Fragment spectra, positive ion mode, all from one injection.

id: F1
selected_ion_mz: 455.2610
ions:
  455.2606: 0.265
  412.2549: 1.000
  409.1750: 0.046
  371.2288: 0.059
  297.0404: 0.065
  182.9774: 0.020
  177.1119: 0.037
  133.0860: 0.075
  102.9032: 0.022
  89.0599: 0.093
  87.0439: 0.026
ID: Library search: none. Candidate ion formulas, none certain: C19H39N2O10+ (score 0.10, explains 57%). Mass differences fit HNCO to 412.2549. By mass alone: 133.0860 C6H13O3+, 89.0599 C4H9O2+. CE 20.

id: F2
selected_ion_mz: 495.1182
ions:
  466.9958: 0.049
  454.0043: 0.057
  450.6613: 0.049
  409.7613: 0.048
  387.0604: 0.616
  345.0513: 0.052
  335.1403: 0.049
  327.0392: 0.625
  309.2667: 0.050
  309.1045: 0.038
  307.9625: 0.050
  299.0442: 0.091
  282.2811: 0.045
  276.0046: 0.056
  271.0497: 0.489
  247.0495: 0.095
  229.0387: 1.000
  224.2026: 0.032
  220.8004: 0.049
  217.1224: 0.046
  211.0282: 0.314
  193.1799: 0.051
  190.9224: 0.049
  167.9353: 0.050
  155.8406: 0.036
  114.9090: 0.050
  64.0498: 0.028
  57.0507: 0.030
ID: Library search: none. Candidate ion formulas, none certain: C20H23N4O9S+ (score 0.10, explains 70%). CE 20.

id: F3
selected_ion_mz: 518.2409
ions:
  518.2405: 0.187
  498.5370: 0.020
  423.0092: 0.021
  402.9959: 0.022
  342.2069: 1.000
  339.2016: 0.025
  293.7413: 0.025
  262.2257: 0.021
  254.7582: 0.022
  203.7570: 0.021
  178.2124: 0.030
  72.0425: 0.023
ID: Likely formula C27H35NO9 ([M+H]+, ion C27H36NO9+). Class: Organooxygen compounds. This scan alone may not settle the call. CE 20.
Assigned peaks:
  342.2069 C21H28NO3+
  518.2405 C27H36NO9+ precursor

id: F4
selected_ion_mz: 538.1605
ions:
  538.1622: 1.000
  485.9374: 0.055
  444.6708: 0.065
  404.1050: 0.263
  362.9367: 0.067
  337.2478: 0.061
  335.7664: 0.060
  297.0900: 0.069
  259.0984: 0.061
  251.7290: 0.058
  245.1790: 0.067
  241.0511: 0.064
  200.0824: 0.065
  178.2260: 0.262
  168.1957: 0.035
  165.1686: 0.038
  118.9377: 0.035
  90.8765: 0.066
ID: Best ion formula, uncertain: C22H28N5O9S+. This scan alone may not settle the call. CE 20.

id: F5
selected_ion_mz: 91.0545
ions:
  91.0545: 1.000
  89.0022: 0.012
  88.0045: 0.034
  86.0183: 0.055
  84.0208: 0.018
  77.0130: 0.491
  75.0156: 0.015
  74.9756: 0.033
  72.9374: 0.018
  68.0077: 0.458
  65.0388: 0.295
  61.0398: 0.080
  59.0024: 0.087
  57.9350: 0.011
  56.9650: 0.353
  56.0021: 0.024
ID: Best ion formula, uncertain: C7H7+. This spectrum alone may not be enough to confirm it. Some main peaks are unassigned, so the spectrum may be mixed. CE 25.

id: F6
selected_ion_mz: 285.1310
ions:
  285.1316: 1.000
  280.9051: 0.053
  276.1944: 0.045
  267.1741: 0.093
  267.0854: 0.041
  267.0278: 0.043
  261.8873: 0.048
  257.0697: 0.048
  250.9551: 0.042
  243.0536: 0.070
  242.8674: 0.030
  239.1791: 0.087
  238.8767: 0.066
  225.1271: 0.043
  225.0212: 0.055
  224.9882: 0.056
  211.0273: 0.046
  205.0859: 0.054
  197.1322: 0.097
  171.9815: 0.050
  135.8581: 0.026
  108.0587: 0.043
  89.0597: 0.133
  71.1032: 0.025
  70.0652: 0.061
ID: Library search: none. No confident formula. By mass alone: 89.0597 C4H9O2+, 70.0652 C4H8N+. CE 25.

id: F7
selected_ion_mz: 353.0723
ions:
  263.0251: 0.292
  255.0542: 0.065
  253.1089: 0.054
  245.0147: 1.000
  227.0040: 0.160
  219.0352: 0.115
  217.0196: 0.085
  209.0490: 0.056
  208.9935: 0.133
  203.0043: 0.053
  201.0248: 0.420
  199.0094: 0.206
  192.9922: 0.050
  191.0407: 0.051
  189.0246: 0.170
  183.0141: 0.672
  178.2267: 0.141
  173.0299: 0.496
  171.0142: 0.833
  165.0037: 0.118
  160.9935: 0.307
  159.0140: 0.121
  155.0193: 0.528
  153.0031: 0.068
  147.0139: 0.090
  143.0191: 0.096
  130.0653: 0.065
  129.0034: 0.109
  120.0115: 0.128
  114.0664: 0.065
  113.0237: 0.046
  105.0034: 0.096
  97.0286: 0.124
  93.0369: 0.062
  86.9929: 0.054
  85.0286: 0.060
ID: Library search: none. Candidate ion formulas, none certain: C12H17O12+ (score 0.73, explains 85%). Top candidate: [M+H]+ of C12H16O12. If C12H17O12+: main product ions: 263.0251 C5H11O12+, 245.0147 C5H9O11+, 227.0040 C5H7O10+, 219.0352 C4H11O10+, 217.0196 C4H9O10+, 208.9935 C5H5O9+, 203.0043 C3H7O10+, 201.0248 C4H9O9+, 199.0094 C4H7O9+, 189.0246 C3H9O9+, 183.0141 C4H7O8+, 173.0299 C3H9O8+, 171.0142 C3H7O8+, 165.0037 C4H5O7+, 160.9935 CH5O9+, 159.0140 C2H7O8+, 155.0193 C3H7O7+, 153.0031 C3H5O7+, 143.0191 C2H7O7+, 129.0034 CH5O7+, 113.0237 C5H5O3+, 97.0286 C5H5O2+, 85.0286 C4H5O2+. CE 25.

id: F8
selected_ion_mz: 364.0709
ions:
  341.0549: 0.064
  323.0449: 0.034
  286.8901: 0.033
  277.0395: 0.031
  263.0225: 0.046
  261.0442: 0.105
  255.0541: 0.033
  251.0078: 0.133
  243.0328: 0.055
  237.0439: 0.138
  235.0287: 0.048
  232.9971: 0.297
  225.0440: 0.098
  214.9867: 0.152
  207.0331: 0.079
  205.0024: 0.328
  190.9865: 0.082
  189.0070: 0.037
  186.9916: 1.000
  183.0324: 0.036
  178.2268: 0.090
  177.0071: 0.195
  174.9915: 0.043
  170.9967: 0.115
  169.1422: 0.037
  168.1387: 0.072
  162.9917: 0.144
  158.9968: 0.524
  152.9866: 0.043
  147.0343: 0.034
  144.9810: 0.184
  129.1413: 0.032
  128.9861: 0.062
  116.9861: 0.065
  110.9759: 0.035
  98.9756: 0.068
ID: Likely metal adduct ion. CE 25.

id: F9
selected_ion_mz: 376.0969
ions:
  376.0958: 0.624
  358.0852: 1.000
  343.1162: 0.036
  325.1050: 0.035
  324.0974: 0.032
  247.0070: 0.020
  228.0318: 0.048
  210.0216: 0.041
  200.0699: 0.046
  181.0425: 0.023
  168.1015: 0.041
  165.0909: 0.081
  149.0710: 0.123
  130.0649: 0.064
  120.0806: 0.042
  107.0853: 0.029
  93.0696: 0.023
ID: Best ion formula, uncertain: C17H18N3O5S+. CE 25.
Assigned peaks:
  120.0806 C8H10N+
  130.0649 C9H8N+
  149.0710 C8H9N2O+
  165.0909 C10H13O2+
  168.1015 C9H14NO2+
  210.0216 C9H8NO3S+
  358.0852 C17H16N3O4S+ (H2O lost)
  376.0958 C17H18N3O5S+ precursor

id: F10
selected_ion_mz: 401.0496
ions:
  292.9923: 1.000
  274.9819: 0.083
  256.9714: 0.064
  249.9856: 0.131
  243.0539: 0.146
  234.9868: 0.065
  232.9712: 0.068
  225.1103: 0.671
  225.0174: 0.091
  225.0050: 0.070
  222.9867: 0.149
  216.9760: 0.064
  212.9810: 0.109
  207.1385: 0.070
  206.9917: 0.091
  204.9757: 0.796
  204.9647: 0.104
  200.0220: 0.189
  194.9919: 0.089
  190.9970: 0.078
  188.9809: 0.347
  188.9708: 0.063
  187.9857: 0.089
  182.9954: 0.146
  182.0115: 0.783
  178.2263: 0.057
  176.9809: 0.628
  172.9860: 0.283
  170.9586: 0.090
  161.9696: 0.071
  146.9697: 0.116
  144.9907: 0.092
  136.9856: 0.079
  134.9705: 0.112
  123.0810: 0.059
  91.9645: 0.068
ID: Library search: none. No confident formula. By mass alone: 123.0810 C8H11O+. CE 25.

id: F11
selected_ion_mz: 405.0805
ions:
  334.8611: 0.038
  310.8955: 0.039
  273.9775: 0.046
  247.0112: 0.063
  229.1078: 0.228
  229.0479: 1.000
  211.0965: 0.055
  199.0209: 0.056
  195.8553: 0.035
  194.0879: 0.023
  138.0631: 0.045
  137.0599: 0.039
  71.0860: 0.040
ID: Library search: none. Candidate ion formulas, none certain: C13H18N4O9P+ (score 0.12, explains 69%). Mass differences fit C6H8O6 to 229.0479. CE 25.

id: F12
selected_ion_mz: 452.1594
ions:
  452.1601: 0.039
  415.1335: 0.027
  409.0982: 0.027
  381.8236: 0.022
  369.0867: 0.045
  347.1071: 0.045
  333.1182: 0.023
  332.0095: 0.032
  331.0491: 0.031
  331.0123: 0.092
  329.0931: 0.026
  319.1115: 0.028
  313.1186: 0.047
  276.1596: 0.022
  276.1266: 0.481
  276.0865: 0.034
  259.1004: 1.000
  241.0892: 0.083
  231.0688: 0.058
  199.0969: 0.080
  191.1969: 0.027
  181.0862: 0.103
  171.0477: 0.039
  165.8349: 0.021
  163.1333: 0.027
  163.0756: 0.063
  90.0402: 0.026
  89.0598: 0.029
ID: Best ion formula, uncertain: C18H30NO10S+. CE 25.
Assigned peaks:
  163.0756 C10H11O2+
  181.0862 C10H13O3+
  199.0969 C10H15O4+
  231.0688 C10H15O4S+
  241.0892 C12H17O3S+
  259.1004 C12H19O4S+
  276.1266 C12H22NO4S+
  369.0867 C13H21O10S+ (C5H9N lost)
  452.1601 C18H30NO10S+ precursor

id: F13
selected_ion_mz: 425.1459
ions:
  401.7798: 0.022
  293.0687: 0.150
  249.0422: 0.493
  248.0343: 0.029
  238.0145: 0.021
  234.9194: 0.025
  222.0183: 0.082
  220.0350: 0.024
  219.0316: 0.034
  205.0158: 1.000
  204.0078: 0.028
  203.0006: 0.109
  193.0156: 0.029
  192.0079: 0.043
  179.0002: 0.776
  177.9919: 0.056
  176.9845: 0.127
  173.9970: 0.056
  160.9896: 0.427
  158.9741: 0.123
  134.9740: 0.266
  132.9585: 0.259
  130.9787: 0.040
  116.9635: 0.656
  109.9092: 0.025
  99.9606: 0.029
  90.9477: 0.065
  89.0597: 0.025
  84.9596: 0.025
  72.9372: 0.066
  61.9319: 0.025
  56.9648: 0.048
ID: Probably not a sample metabolite as such: iron adduct ion, FeC16H33O9+. CE 60.

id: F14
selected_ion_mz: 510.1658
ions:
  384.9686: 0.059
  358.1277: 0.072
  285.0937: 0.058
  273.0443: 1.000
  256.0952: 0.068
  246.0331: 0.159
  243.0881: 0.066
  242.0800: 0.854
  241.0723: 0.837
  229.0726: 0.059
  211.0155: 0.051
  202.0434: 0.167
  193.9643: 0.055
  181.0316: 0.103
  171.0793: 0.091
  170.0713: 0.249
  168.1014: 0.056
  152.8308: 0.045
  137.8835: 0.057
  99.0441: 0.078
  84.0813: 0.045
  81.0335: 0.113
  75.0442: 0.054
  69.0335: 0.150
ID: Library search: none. Candidate ion formulas, none certain: C21H28N5O8S+ (score 0.13, explains 88%). By mass alone: 170.0713 C10H8N3+, 99.0441 C5H7O2+, 81.0335 C5H5O+, 75.0442 C3H7O2+, 69.0335 C4H5O+. CE 60.

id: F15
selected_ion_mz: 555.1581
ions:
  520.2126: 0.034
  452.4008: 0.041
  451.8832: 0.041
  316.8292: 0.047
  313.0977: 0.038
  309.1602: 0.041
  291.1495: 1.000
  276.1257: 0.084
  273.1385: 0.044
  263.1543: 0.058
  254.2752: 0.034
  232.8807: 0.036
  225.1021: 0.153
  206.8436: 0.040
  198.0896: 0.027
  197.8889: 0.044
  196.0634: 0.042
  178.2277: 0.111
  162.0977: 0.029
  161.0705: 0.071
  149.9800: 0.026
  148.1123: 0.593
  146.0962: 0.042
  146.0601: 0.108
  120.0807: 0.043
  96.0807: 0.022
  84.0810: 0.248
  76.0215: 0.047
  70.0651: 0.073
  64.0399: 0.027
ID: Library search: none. No confident formula. By mass alone: 148.1123 C10H14N+, 84.0810 C5H10N+, 70.0651 C4H8N+. CE 60.

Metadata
Species named by the depositors: Homo sapiens
Data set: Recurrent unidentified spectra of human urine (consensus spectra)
